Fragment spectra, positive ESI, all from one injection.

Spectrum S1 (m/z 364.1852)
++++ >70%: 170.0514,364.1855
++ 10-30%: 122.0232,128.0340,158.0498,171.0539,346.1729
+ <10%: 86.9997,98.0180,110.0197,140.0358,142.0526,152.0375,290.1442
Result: Neutral losses: H2O to 346.1729. By mass alone: 128.0340 C5H6NO3+, 122.0232 C6H4NO2+. Observed at 139 s.

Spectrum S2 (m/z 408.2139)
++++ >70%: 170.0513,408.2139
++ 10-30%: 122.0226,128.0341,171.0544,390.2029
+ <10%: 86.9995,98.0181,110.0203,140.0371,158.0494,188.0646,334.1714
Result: Neutral losses: H2O to 390.2029. By mass alone: 128.0341 C5H6NO3+. Observed at 143 s.

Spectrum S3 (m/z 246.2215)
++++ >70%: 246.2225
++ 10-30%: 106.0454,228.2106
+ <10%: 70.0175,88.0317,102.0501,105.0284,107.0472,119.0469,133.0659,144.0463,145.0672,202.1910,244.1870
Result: Neutral losses: H2O to 228.2106. Observed at 164 s.

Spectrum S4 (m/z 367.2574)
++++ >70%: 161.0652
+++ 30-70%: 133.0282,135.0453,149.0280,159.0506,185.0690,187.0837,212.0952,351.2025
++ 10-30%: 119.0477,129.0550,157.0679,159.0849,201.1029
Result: By mass alone: 129.0550 C6H9O3+. Observed at 168 s.

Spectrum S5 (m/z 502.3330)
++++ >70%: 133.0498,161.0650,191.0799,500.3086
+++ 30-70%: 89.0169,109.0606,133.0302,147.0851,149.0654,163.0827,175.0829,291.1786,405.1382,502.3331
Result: By mass alone: 133.0498 C5H9O4+. Observed at 192 s.

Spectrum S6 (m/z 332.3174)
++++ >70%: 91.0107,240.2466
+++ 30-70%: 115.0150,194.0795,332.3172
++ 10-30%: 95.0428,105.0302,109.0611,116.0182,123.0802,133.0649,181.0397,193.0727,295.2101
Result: By mass alone: 123.0802 C8H11O+. Observed at 199 s.

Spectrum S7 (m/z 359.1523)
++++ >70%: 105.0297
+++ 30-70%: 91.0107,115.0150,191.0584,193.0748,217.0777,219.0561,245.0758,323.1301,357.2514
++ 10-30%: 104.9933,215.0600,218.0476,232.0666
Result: Neutral losses: 2 H2O to 323.1301. Observed at 201 s.

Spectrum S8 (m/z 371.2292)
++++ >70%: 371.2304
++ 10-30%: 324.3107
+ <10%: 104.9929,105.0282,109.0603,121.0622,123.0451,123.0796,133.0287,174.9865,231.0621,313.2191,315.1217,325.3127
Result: Unknown. Observed at 204 s.

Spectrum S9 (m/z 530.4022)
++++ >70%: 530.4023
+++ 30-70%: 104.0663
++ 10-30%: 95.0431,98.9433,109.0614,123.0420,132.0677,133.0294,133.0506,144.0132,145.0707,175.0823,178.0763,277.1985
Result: By mass alone: 133.0506 C6H5N4+. Observed at 205 s.

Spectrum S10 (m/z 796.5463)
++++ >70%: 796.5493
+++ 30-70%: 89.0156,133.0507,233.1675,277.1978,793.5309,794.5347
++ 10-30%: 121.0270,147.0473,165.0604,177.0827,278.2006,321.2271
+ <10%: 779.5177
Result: Neutral losses: NH3 to 779.5177. By mass alone: 133.0507 C6H5N4+. Observed at 208 s.

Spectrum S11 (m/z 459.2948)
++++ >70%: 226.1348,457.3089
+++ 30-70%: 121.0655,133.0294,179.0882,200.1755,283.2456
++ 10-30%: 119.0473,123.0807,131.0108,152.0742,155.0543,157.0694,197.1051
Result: By mass alone: 123.0807 C8H11O+. Observed at 214 s.

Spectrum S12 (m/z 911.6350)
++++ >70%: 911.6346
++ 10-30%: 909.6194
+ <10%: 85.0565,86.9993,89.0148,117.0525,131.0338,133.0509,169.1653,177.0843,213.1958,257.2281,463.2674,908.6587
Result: By mass alone: 133.0509 C6H5N4+, 131.0338 C5H7O4+. Observed at 217 s.

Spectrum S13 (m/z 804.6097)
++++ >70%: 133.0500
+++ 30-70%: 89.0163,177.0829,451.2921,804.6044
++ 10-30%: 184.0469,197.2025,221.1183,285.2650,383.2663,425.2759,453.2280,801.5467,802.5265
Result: By mass alone: 133.0500 C5H9O4+. Observed at 234 s.

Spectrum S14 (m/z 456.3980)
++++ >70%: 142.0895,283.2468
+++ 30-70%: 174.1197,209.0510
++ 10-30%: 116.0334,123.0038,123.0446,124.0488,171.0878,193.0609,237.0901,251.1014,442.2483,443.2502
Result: By mass alone: 171.0878 C6H11N4O2+, 123.0446 C7H7O2+. Observed at 283 s.

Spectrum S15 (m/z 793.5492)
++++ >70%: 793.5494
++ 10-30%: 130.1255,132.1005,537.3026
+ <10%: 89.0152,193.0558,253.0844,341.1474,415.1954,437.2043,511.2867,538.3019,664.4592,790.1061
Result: No annotation. Observed at 375 s.

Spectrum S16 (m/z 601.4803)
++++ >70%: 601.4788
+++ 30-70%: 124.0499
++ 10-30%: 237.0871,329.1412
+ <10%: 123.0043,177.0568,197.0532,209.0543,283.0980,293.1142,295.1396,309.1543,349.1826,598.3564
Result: No annotation. Observed at 386 s.

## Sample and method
Sample origin: Pseudo-nitzschia multistriata
Acquired on: impact HD
Preparation in this study: Cells dried and extracted with methanol; supernatants extracted by C18 solid phase extraction and eluted with methanol. UPLC Kinetex C18 column, Bruker Maxis Impact Q-TOF, ESI positive mode.
Material: culture supernatant (exometabolome)
Extract: methanol; C18 solid phase extraction
Title: Pseudo-nitzschia multistriata
